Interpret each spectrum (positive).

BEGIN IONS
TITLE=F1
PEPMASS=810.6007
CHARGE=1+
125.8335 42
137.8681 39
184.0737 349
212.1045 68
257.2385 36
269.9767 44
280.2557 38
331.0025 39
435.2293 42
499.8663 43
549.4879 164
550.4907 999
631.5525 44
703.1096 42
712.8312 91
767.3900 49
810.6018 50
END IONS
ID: Ion formula C46H85NO8P+; adduct and structure open. Observed at 689 s.

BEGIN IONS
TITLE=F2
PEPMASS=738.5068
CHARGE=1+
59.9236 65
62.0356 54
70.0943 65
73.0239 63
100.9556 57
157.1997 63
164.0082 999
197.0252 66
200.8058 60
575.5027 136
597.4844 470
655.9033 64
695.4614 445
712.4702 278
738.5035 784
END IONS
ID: Ion C39H74NNaO8P+, likely [M+Na]+ of C39H74NO8P; structure open. Likely class: Glycerophospholipids. Observed at 835 s.
Annotated peaks: 164.0082 C2H8NNaO4P+; 597.4844 C37H66NaO4+ loss of C2H8NO4P; 695.4614 C37H69NaO8P+ loss of C2H5N; 738.5035 C39H74NNaO8P+ (precursor)

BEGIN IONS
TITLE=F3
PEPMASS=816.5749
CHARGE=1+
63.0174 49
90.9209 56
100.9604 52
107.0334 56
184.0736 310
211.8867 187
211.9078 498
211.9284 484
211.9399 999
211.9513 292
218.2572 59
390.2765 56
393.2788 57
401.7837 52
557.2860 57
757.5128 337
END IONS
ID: Best ion formula, uncertain: C44H83NO10P+. This spectrum alone may not be enough to confirm it. Some main peaks are unassigned, so the spectrum may be mixed. Observed at 1009 s.

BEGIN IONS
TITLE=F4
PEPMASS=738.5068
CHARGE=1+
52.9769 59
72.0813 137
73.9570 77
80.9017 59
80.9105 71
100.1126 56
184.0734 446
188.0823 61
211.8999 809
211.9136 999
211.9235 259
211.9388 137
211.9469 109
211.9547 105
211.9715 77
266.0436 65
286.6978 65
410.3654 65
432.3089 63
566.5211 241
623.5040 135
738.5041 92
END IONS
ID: Ion C41H73NO8P+, likely [M+H]+ of C41H72NO8P; structure open. Some main peaks are unassigned, so the spectrum may be mixed. Observed at 784 s.

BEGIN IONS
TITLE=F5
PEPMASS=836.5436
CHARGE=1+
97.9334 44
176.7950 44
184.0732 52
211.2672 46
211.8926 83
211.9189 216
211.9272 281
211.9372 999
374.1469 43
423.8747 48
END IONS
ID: Best ion formula, uncertain: C46H79NO10P+. Observed at 1227 s.

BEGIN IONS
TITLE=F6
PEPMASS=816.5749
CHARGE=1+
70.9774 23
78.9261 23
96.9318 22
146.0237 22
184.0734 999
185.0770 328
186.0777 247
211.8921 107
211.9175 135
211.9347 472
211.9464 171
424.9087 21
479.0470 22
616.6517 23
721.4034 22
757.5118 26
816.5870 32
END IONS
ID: Tentatively the lipid PC 36:3;O2 (C44H82NO10P, [M+H]+). Observed at 1061 s.

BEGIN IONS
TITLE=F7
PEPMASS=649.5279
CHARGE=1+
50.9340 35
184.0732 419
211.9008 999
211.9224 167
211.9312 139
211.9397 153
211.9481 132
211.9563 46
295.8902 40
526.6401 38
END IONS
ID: Ion formula C35H74N2O6P+; adduct and structure open. Some main peaks are unassigned, so the spectrum may be mixed. Observed at 925 s.

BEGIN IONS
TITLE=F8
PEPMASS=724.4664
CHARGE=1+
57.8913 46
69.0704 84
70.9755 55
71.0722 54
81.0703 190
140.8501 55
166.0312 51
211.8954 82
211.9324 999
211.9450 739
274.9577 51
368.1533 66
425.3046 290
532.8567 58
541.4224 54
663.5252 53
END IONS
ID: Small ions: 81.0703 C6H9+, 69.0704 C5H9+. Observed at 1157 s.

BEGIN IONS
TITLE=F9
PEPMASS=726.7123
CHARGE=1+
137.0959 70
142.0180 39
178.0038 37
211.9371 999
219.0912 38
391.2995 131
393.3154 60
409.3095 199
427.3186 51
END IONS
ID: Best ion formula, uncertain: C49H92NO2+. Some main peaks are unassigned, so the spectrum may be mixed. Observed at 1150 s.

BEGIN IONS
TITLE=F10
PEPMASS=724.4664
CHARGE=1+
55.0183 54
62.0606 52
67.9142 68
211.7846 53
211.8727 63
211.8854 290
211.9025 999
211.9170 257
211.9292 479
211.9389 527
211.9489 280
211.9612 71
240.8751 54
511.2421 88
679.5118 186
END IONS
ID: Small ions: 62.0606 C2H8NO+, 55.0183 C3H3O+. Observed at 1183 s.

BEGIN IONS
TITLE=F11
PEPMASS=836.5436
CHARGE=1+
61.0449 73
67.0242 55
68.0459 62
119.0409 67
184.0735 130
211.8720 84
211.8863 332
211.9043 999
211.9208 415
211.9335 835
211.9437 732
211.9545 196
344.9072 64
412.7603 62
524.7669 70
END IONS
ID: Best ion formula, uncertain: C46H79NO10P+. This spectrum alone may not be enough to confirm it. Some main peaks are unassigned, so the spectrum may be mixed. Observed at 1174 s.

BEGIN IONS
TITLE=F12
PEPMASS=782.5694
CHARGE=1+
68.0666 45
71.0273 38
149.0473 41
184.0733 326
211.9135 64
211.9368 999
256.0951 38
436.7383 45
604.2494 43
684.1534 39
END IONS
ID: Best ion formula, uncertain: C44H81NO8P+. Some main peaks are unassigned, so the spectrum may be mixed. Observed at 1142 s.

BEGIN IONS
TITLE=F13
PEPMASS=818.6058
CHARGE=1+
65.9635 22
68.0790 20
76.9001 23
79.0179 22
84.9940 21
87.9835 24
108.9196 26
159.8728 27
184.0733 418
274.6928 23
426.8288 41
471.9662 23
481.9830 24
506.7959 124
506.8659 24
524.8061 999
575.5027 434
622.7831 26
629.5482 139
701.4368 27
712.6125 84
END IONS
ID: Best ion formula, uncertain: C48H85NO7P+. Some main peaks are unassigned, so the spectrum may be mixed. Observed at 817 s.

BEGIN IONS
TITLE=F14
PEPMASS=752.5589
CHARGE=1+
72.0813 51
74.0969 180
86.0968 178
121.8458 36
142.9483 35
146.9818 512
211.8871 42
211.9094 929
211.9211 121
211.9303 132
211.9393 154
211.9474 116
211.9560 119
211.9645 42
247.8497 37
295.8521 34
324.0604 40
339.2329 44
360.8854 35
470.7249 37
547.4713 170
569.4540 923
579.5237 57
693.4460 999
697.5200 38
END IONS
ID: Best ion formula, uncertain: C43H79NO7P+. This scan alone may not settle the call. Some main peaks are unassigned, so the spectrum may be mixed. Observed at 765 s.

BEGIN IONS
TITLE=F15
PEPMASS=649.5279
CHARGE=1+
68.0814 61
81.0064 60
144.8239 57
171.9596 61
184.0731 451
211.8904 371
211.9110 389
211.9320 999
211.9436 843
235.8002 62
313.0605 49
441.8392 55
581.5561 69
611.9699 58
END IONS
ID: Best ion formula, uncertain: C35H74N2O6P+. This scan alone may not settle the call. Some main peaks are unassigned, so the spectrum may be mixed. Observed at 1003 s.

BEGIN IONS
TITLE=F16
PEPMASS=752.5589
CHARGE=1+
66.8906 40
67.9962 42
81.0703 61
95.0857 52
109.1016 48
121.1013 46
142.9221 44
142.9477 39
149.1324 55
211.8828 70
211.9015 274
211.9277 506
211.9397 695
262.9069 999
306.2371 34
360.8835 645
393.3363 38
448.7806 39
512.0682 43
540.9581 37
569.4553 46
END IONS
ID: Small ions: 149.1324 C11H17+, 95.0857 C7H11+, 81.0703 C6H9+. Observed at 1119 s.

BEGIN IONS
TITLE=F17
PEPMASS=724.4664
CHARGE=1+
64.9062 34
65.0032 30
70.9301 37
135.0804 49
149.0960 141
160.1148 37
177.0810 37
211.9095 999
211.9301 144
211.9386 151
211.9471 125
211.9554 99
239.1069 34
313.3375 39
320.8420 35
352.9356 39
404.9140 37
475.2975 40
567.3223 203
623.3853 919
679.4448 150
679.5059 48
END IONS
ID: Precursor loses CH3NO to 679.4448. Small ions: 149.0960 C10H13O+. Observed at 769 s.

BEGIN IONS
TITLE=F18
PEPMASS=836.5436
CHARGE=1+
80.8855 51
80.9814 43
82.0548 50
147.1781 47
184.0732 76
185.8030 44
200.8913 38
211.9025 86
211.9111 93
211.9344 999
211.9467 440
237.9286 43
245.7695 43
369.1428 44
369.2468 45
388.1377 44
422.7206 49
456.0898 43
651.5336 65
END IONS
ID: Best ion formula, uncertain: C46H79NO10P+. Observed at 1148 s.

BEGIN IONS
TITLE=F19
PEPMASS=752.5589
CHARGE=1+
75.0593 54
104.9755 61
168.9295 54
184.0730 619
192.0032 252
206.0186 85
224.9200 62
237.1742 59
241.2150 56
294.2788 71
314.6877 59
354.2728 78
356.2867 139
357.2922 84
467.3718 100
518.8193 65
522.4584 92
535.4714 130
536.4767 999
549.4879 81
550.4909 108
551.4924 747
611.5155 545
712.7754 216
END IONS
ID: Best ion formula, uncertain: C43H79NO7P+. Observed at 659 s.
Annotated peaks: 294.2788 C19H36NO+; 535.4714 C34H63O4+; 549.4879 C35H65O4+; 611.5155 C37H72O4P+ loss of C6H7NO3

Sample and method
Species: Saccharomyces cerevisiae
Mass spectrometer: Q Exactive
Material: yeast lipid extract spiked with target lipid standards
Method: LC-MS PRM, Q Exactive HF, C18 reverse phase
Dataset: MetaboLights MTBLS1376 - GNPS LipidCreator workbench to probe the lipidomic landscape - Targeted lipidomics analysis of S. cerevisiae to determine true and false identification
